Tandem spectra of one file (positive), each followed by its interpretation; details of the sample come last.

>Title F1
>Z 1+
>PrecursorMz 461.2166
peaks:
95.049 [0.47] C6H7O+
105.070 [0.44] C8H9+
107.086 [0.54] C8H11+
109.065 [0.52] C7H9O+
119.085 [0.59] C9H11+
121.101 [0.59] C9H13+
123.081 [0.46] C8H11O+
135.081 [0.42] C9H11O+
145.101 [0.58] C11H13+
159.117 [0.47] C12H15+
173.096 [0.45] C12H13O+
415.212 [0.60] C24H31O6+ (CH2O2 lost)
425.190 [0.49]
443.208 [1.00]
Annotation: Ion C25H33O8+, likely [M+H]+ of C25H32O8; structure open. Confidence 0.85. Retention time: 7.4 min.

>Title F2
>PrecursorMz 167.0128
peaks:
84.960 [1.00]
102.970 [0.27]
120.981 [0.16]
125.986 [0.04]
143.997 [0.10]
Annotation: Likely inorganic or metal-containing ion. Confidence 0.80. Retention time: 7.4 min.

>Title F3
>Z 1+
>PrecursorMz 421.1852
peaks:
119.086 [0.11] C9H11+
157.101 [0.10] C12H13+
171.117 [0.11] C13H15+
173.132 [0.10] C13H17+
329.175 [0.11] C20H25O4+ (C2H4O4 lost)
339.197 [0.11]
357.167 [0.15]
357.207 [0.11]
375.180 [0.18] C21H27O6+ (CH2O2 lost)
385.164 [0.10] C22H25O6+ (2 H2O lost)
385.202 [0.10]
403.169 [0.18]
403.214 [0.10]
421.184 [1.00] precursor
Annotation: Ion C22H29O8+, likely [M+H]+ of C22H28O8; structure open. Confidence 0.81. Retention time: 7.4 min.

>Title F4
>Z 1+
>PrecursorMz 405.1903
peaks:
107.086 [0.09] C8H11+
119.086 [0.10] C9H11+
133.101 [0.10] C10H13+
171.117 [0.09] C13H15+
225.127 [0.09] C16H17O+
281.155 [0.10] C19H21O2+
295.169 [0.09] C20H23O2+
341.175 [0.19] C21H25O4+ (CH2O2 + H2O lost)
341.212 [0.10]
359.185 [0.14] C21H27O5+ (CH2O2 lost)
369.167 [0.12]
369.207 [0.09]
387.177 [0.27]
405.189 [1.00] precursor
Annotation: Ion C22H29O7+, likely [M+H]+ of C22H28O7; structure open. Confidence 0.87. Retention time: 7.4 min.

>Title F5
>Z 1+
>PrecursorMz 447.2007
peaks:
105.070 [0.09] C8H9+
107.086 [0.08] C8H11+
109.065 [0.11] C7H9O+
119.086 [0.09] C9H11+
135.081 [0.08] C9H11O+
175.113 [0.09] C12H15O+
217.123 [0.08] C14H17O2+
295.169 [0.08] C20H23O2+
383.222 [0.10]
411.175 [0.08]
411.220 [0.10]
415.172 [0.11]
429.186 [0.16]
447.203 [1.00] precursor
Annotation: Composition C24H31O8+; not identified further. This scan alone may not settle the call. Confidence 0.95. Retention time: 7.5 min.
Chance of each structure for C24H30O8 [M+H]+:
COC1=CC(C)C2CC3OC(=O)C(OC(C)=O)C4C(C)=C(OC)C(=O)C(C2(C)C1=O)C34C (13%)
COC(=O)C1OC(=O)C2OC23C1(C)CCC1C2(C)C=CC(=O)OC(C)(C)C2CC(=O)C13C (5%)
other (82%)

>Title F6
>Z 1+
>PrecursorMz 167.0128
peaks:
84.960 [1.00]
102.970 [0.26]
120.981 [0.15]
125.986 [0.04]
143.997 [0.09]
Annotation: Likely inorganic or metal-containing ion. Confidence 0.80. Retention time: 7.5 min.

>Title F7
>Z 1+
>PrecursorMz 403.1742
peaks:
81.070 [0.05] C6H9+
107.086 [0.05] C8H11+
119.086 [0.06] C9H11+
133.101 [0.05] C10H13+
321.186 [0.05]
339.158 [0.07]
339.189 [0.08]
341.173 [0.05]
357.206 [0.08]
367.190 [0.07]
371.149 [0.05] C21H23O6+ (CH4O lost)
385.158 [0.10]
385.205 [0.09]
403.173 [1.00] precursor
Annotation: Tentative composition C22H27O7+. This scan alone may not settle the call. Confidence 0.83. Retention time: 7.5 min.

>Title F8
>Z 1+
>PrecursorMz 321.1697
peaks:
157.102 [0.26] C12H13+
159.117 [0.26] C12H15+
173.132 [0.27] C13H17+
201.127 [0.21] C14H17O+
211.147 [0.21] C16H19+
215.143 [0.27] C15H19O+
229.159 [0.26] C16H21O+ (C2H4O4 lost)
243.138 [0.33] C16H19O2+ (C2H6O3 lost)
257.155 [0.45] C17H21O2+ (CH2O2 + H2O lost)
261.150 [0.22]
275.165 [0.50] C17H23O3+ (CH2O2 lost)
285.150 [0.45]
303.161 [0.73]
321.171 [1.00] precursor
Annotation: Ion C18H25O5+, likely [M+H]+ of C18H24O5; structure open. Confidence 0.90. Retention time: 7.5 min.

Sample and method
Source given for the study: environmental samples
Acquired on: Q Exactive
This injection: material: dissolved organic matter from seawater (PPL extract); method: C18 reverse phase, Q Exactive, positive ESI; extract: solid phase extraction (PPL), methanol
Project: Lab ETNP 2017 and 2018
